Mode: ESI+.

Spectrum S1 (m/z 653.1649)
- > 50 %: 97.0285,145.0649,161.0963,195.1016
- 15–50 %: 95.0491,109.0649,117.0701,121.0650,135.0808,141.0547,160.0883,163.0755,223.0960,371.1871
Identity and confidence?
Low-mass fragments fit 141.0547 C7H9O3+, 135.0808 C9H11O+, 121.0650 C8H9O+, 117.0701 C9H9+, 109.0649 C7H9O+, 97.0285 C5H5O2+, 95.0491 C6H7O+. Ranked ion formulas (unconfirmed): C36H29O12+ (score 0.41, explains 96%). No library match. tR 411 s.

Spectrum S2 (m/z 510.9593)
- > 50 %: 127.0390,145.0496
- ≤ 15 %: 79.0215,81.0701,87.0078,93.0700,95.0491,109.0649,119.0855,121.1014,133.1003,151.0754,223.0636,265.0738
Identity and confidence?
Low-mass fragments fit 145.0496 C6H9O4+, 127.0390 C6H7O3+, 121.1014 C9H13+, 119.0855 C9H11+, 109.0649 C7H9O+, 95.0491 C6H7O+, 93.0700 C7H9+, 87.0078 C3H3O3+, 81.0701 C6H9+. No confident formula. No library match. tR 441 s.

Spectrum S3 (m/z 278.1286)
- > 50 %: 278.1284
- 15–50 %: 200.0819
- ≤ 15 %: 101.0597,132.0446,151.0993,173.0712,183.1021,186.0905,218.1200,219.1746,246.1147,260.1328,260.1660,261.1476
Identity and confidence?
Likely Coelenteramine, Nc1ncc(-c2ccc(O)cc2)nc1Cc1ccccc1 (C17H15N3O, [M+H]+). Estimated probability 0.82. tR 445 s.
Assigned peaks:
- m/z 132.0446 C8H6NO+ (C9H10N2 lost)
- m/z 173.0712 C10H9N2O+ (C7H7N lost)
- m/z 186.0905 C12H12NO+ (C5H4N2 lost)
- m/z 200.0819 C11H10N3O+ (*Cc1nc(-c2ccc(O)cc2)cnc1N)
- m/z 278.1284 precursor
Possible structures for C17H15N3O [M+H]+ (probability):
- 0.82 Coelenteramine, Nc1ncc(-c2ccc(O)cc2)nc1Cc1ccccc1
- 0.18 other

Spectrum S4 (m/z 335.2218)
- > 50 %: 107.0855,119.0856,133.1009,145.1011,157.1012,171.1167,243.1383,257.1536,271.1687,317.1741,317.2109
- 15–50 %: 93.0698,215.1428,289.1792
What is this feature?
Ion C20H31O4+, likely [M+H]+ of C20H30O4; structure open. Estimated probability 0.83. tR 486 s.
Assigned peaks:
- m/z 93.0698 C7H9+
- m/z 107.0855 C8H11+
- m/z 119.0856 C9H11+
- m/z 157.1012 C12H13+ (C8H18O4 lost)
- m/z 171.1167 C13H15+ (C7H16O4 lost)
- m/z 215.1428 C15H19O+ (C5H12O3 lost)
- m/z 257.1536 C17H21O2+ (C3H10O2 lost)
- m/z 271.1687 C18H23O2+ (C2H8O2 lost)
- m/z 289.1792 C18H25O3+ (C2H6O lost)
- m/z 317.2109 C20H29O3+ (H2O lost)

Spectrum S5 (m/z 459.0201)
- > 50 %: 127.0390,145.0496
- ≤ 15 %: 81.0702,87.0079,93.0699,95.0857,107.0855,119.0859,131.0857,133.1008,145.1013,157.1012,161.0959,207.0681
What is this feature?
Low-mass fragments fit 157.1012 C12H13+, 145.0496 C6H9O4+, 131.0857 C10H11+, 127.0390 C6H7O3+, 119.0859 C9H11+, 107.0855 C8H11+, 95.0857 C7H11+, 93.0699 C7H9+, 87.0079 C3H3O3+, 81.0702 C6H9+. Ranked ion formulas (unconfirmed): C21H15O8S2+ (score 0.38, explains 100%). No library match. tR 460 s.

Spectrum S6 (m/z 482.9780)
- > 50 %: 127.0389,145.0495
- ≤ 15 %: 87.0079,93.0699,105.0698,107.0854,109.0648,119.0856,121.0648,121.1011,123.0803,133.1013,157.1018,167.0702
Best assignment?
Low-mass fragments fit 157.1018 C12H13+, 127.0389 C6H7O3+, 121.1011 C9H13+, 121.0648 C8H9O+, 109.0648 C7H9O+, 107.0854 C8H11+, 105.0698 C8H9+, 93.0699 C7H9+, 87.0079 C3H3O3+. No confident formula. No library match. tR 481 s.

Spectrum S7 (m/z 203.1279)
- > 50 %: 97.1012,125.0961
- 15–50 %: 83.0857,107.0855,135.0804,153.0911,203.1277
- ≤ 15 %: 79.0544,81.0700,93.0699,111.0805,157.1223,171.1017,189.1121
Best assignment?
Tentatively COC(=O)CCCCCCCC(=O)O (C10H18O4, [M+H]+). Estimated probability 0.66. tR 425 s.
Assigned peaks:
- m/z 79.0544 C6H7+ (C4H12O4 lost)
- m/z 81.0700 C6H9+ (C4H10O4 lost)
- m/z 83.0857 C6H11+ (C4H8O4 lost)
- m/z 93.0699 C7H9+ (C3H10O4 lost)
- m/z 97.1012 C7H13+ (C3H6O4 lost)
- m/z 107.0855 C8H11+ (C2H8O4 lost)
- m/z 125.0961 C8H13O+ (C2H6O3 lost)
- m/z 135.0804 C9H11O+ (CH8O3 lost)
- m/z 153.0911 C9H13O2+ (CH6O2 lost)
- m/z 157.1223 C9H17O2+ (CH2O2 lost)
- m/z 203.1277 precursor
Possible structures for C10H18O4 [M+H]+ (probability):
- 0.66 COC(=O)CCCCCCCC(=O)O
- 0.09 Sebacic acid, O=C(O)CCCCCCCCC(=O)O
- 0.25 other

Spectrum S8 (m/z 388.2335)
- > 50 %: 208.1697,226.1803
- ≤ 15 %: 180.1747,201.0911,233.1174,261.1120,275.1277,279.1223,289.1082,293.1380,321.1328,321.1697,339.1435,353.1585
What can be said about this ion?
Ion formula probably C19H34NO7+. Estimated probability 0.77. tR 453 s.
Assigned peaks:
- m/z 180.1747 C12H22N+
- m/z 201.0911 C13H13O2+ (C6H21NO5 lost)
- m/z 208.1697 C13H22NO+ (C6H12O6 lost)
- m/z 226.1803 C13H24NO2+ (C6H10O5 lost)
- m/z 275.1277 C16H19O4+ (C3H15NO3 lost)
- m/z 293.1380 C16H21O5+ (C3H13NO2 lost)
- m/z 321.1697 C18H25O5+ (CH9NO2 lost)

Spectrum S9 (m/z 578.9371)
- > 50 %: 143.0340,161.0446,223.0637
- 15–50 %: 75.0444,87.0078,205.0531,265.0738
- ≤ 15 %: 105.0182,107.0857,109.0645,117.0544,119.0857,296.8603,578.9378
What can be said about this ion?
Low-mass fragments fit 161.0446 C6H9O5+, 143.0340 C6H7O4+, 105.0182 C3H5O4+, 87.0078 C3H3O3+, 75.0444 C3H7O2+. No confident formula. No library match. tR 439 s.

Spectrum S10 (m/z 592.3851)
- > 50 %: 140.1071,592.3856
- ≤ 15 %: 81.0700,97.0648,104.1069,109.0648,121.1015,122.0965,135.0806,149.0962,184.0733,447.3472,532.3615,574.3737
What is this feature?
Ion formula probably C33H54NO8+. A better scan would help confirm this. Estimated probability 0.89. tR 420 s.
Assigned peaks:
- m/z 104.1069 C5H14NO+
- m/z 122.0965 C8H12N+
- m/z 140.1071 C8H14NO+
- m/z 574.3737 C33H52NO7+ (H2O lost)
- m/z 592.3856 precursor

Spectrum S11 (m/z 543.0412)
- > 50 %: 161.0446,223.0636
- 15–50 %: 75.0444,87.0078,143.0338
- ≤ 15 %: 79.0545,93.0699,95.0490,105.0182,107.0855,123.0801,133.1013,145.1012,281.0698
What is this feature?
Low-mass fragments fit 161.0446 C6H9O5+, 107.0855 C8H11+, 105.0182 C3H5O4+, 95.0490 C6H7O+, 93.0699 C7H9+, 87.0078 C3H3O3+, 79.0545 C6H7+, 75.0444 C3H7O2+. No confident formula. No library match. tR 460 s.

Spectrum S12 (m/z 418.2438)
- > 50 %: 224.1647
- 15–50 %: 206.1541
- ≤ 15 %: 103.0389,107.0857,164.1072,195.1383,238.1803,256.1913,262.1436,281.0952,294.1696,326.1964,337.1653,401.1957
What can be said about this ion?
Ion formula probably C20H36NO8+. Estimated probability 0.74. tR 473 s.
Assigned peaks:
- m/z 103.0389 C4H7O3+
- m/z 164.1072 C10H14NO+
- m/z 195.1383 C12H19O2+
- m/z 206.1541 C13H20NO+
- m/z 224.1647 C13H22NO2+ (C7H14O6 lost)
- m/z 238.1803 C14H24NO2+ (C6H12O6 lost)
- m/z 326.1964 C17H28NO5+ (C3H8O3 lost)

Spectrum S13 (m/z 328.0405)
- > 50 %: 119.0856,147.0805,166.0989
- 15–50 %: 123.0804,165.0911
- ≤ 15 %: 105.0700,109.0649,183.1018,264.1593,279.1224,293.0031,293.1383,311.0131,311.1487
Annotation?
Losses from the precursor: H2O + NH3 to 293.0031. Low-mass fragments fit 123.0804 C8H11O+, 119.0856 C9H11+, 109.0649 C7H9O+, 105.0700 C8H9+. Ranked ion formulas (unconfirmed): C14H15ClNO4S+ (score 0.38, explains 75%). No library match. tR 414 s.

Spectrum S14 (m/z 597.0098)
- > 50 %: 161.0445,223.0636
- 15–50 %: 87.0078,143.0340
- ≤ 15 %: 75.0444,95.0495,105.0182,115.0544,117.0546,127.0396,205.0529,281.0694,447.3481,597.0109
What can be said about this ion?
Low-mass fragments fit 161.0445 C6H9O5+, 143.0340 C6H7O4+, 105.0182 C3H5O4+, 87.0078 C3H3O3+, 75.0444 C3H7O2+. No confident formula. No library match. tR 464 s.

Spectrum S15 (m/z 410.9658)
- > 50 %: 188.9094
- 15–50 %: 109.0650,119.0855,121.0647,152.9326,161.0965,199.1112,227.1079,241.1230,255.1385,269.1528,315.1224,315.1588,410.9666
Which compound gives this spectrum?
Low-mass fragments fit 121.0647 C8H9O+, 119.0855 C9H11+, 109.0650 C7H9O+. Ranked ion formulas (unconfirmed): C17H14BrCl2N2O+ (score 0.48, explains 47%). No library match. tR 391 s.

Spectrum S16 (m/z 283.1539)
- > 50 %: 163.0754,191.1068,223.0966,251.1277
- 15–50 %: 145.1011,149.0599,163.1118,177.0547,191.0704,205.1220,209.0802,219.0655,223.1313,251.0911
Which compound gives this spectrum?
Ion C15H23O5+, likely [M+H]+ of C15H22O5; structure open. Estimated probability 0.86. tR 455 s.
Assigned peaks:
- m/z 149.0599 C9H9O2+ (C6H14O3 lost)
- m/z 163.0754 C10H11O2+ (C5H12O3 lost)
- m/z 163.1118 C11H15O+ (C4H8O4 lost)
- m/z 191.1068 C12H15O2+ (C3H8O3 lost)
- m/z 205.1220 C13H17O2+ (C2H6O3 lost)
- m/z 209.0802 C11H13O4+ (C4H10O lost)
- m/z 223.0966 C12H15O4+ (C3H8O lost)
- m/z 251.1277 C14H19O4+ (CH4O lost)
Possible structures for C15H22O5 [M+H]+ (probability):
- 0.45 artemisinin, CC1CCC2C(C)C(=O)OC3OC4(C)CCC1C32OO4
- 0.06 COC12OOC(C)(C)C=C1C(=O)C(C)(C)C(=O)C2(C)C
- 0.06 6-O-Methylpapyracon C, COC12OC(C)(C)C3CC31C(O)CC(=CC(C)O)C2=O
- 0.05 3,4-dimethyl-5-carboxyethyl-2-furanhexanoic acid, Cc1c(CCCCCC(=O)O)oc(CCC(=O)O)c1C
- 0.38 other

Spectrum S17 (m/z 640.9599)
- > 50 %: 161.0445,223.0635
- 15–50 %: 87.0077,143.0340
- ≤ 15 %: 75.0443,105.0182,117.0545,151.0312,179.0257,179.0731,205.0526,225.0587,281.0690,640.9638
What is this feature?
Low-mass fragments fit 161.0445 C6H9O5+, 143.0340 C6H7O4+, 105.0182 C3H5O4+, 87.0077 C3H3O3+, 75.0443 C3H7O2+. No confident formula. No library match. tR 471 s.

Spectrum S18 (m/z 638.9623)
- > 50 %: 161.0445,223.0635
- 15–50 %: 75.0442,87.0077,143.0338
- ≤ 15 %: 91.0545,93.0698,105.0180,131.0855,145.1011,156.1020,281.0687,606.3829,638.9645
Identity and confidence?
Low-mass fragments fit 161.0445 C6H9O5+, 156.1020 C8H14NO2+, 105.0180 C3H5O4+, 93.0698 C7H9+, 87.0077 C3H3O3+, 75.0442 C3H7O2+. No confident formula. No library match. tR 472 s.

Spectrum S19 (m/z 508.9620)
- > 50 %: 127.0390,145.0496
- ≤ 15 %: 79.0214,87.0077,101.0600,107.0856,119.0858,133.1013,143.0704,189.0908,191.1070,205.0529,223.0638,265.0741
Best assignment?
Low-mass fragments fit 145.0496 C6H9O4+, 127.0390 C6H7O3+, 87.0077 C3H3O3+. No confident formula. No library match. tR 441 s.

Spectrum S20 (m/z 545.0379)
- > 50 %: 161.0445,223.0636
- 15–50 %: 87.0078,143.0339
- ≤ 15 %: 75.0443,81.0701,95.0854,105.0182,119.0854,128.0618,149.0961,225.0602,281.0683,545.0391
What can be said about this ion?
Ranked ion formulas (unconfirmed): C24H17O13S+ (score 0.85, explains 100%). If C24H17O13S+: fragment formulas: 143.0339 C6H7O4+, 105.0182 C3H5O4+, 87.0078 C3H3O3+. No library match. tR 459 s.

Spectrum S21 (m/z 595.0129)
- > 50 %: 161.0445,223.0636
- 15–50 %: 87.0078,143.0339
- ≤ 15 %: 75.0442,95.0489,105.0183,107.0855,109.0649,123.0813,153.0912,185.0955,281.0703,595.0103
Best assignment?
Low-mass fragments fit 161.0445 C6H9O5+, 143.0339 C6H7O4+, 105.0183 C3H5O4+, 87.0078 C3H3O3+, 75.0442 C3H7O2+. No confident formula. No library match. tR 465 s.

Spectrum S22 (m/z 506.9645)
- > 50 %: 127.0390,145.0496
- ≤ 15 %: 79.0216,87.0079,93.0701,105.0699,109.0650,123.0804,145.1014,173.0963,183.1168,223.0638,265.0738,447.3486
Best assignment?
Low-mass fragments fit 145.0496 C6H9O4+, 127.0390 C6H7O3+, 109.0650 C7H9O+, 87.0079 C3H3O3+. No confident formula. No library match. tR 441 s.

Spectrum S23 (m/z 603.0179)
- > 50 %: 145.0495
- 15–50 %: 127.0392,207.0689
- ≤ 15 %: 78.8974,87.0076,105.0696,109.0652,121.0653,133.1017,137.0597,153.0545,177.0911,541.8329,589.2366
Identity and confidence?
Low-mass fragments fit 127.0392 C6H7O3+, 87.0076 C3H3O3+. No confident formula. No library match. tR 475 s.

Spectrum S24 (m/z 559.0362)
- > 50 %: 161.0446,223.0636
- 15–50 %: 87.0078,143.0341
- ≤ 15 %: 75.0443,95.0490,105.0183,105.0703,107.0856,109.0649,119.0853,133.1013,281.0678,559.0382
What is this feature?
Low-mass fragments fit 161.0446 C6H9O5+, 143.0341 C6H7O4+, 119.0853 C9H11+, 105.0183 C3H5O4+, 95.0490 C6H7O+, 87.0078 C3H3O3+, 75.0443 C3H7O2+. No confident formula. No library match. tR 438 s.

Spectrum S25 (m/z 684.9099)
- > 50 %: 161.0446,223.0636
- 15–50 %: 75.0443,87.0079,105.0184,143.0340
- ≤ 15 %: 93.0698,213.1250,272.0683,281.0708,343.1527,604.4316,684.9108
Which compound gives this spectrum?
Low-mass fragments fit 161.0446 C6H9O5+, 143.0340 C6H7O4+, 105.0184 C3H5O4+, 87.0079 C3H3O3+, 75.0443 C3H7O2+. No confident formula. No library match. tR 481 s.

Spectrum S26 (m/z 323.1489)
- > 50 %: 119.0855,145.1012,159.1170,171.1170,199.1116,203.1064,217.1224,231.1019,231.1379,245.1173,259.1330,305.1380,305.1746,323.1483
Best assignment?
Ion C17H23O6+, likely [M+H]+ of C17H22O6; structure open. Estimated probability 0.89. tR 396 s.
Assigned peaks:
- m/z 119.0855 C9H11+
- m/z 159.1170 C12H15+ (C5H8O6 lost)
- m/z 171.1170 C13H15+ (C4H8O6 lost)
- m/z 199.1116 C14H15O+ (C3H8O5 lost)
- m/z 203.1064 C13H15O2+ (C4H8O4 lost)
- m/z 217.1224 C14H17O2+ (C3H6O4 lost)
- m/z 231.1019 C14H15O3+ (C3H8O3 lost)
- m/z 231.1379 C15H19O2+ (C2H4O4 lost)
- m/z 245.1173 C15H17O3+ (C2H6O3 lost)
- m/z 259.1330 C16H19O3+ (CH2O2 + H2O lost)
- m/z 305.1380 C17H21O5+ (H2O lost)
- m/z 323.1483 precursor

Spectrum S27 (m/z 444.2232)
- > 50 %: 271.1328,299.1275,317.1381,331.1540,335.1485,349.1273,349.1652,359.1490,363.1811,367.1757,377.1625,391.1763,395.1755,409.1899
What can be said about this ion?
Composition C21H34NO9+; not identified further. Estimated probability 0.98. tR 404 s.
Assigned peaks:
- m/z 299.1275 C18H19O4+ (C3H15NO5 lost)
- m/z 317.1381 C18H21O5+ (C3H13NO4 lost)
- m/z 331.1540 C19H23O5+ (C2H11NO4 lost)
- m/z 335.1485 C18H23O6+ (C3H11NO3 lost)
- m/z 349.1273 C18H21O7+ (C3H13NO2 lost)
- m/z 349.1652 C19H25O6+ (C2H9NO3 lost)
- m/z 359.1490 C20H23O6+ (CH11NO3 lost)
- m/z 363.1811 C20H27O6+ (CH7NO3 lost)
- m/z 367.1757 C19H27O7+ (C2H7NO2 lost)
- m/z 391.1763 C21H27O7+ (2 H2O + NH3 lost)

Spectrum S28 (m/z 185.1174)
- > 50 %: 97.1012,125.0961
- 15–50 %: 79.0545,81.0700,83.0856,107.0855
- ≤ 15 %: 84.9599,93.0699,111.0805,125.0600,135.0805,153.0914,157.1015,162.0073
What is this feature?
Tentatively COC(=O)CCCCCCCC(=O)O (C10H18O4, [M+H-H2O]+). Estimated probability 0.59. tR 426 s.
Assigned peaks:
- m/z 79.0545 C6H7+ (C4H10O3 lost)
- m/z 81.0700 C6H9+ (C4H8O3 lost)
- m/z 83.0856 C6H11+ (C4H6O3 lost)
- m/z 93.0699 C7H9+ (C3H8O3 lost)
- m/z 97.1012 C7H13+ (C3H4O3 lost)
- m/z 107.0855 C8H11+ (C2H6O3 lost)
- m/z 111.0805 C7H11O+ (C3H6O2 lost)
- m/z 125.0600 C7H9O2+ (C3H8O lost)
- m/z 125.0961 C8H13O+ (C2H4O2 lost)
- m/z 135.0805 C9H11O+ (CH6O2 lost)
- m/z 153.0914 C9H13O2+ (CH4O lost)
Possible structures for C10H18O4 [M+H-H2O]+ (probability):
- 0.59 COC(=O)CCCCCCCC(=O)O
- 0.06 Sebacic acid, O=C(O)CCCCCCCCC(=O)O
- 0.35 other

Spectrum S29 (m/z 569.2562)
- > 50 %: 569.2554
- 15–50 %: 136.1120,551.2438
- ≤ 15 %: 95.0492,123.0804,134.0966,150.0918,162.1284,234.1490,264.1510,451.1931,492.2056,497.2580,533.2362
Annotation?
Ion formula probably C36H33N4O3+. Estimated probability 0.56. tR 411 s.
Assigned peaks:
- m/z 95.0492 C6H7O+
- m/z 123.0804 C8H11O+
- m/z 134.0966 C9H12N+
- m/z 136.1120 C9H14N+
- m/z 150.0918 C9H12NO+
- m/z 162.1284 C11H16N+
- m/z 234.1490 C14H20NO2+
- m/z 264.1510 C19H20O+•
- m/z 492.2056 C34H26N3O+ (C2H7NO2 lost)
- m/z 497.2580 C35H33N2O+ (CN2O2 lost)
- m/z 551.2438 C36H31N4O2+ (H2O lost)
- m/z 569.2554 precursor

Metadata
Source given for the study: environmental samples
MS platform: Q Exactive
Study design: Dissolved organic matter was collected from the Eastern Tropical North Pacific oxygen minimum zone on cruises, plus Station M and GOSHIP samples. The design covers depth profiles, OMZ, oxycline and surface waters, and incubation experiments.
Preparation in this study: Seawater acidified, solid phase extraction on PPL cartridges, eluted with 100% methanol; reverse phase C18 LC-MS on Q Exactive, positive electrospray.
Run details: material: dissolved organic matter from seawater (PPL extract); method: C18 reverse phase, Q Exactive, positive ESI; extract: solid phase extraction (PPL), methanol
Title: Lab ETNP 2017 and 2018
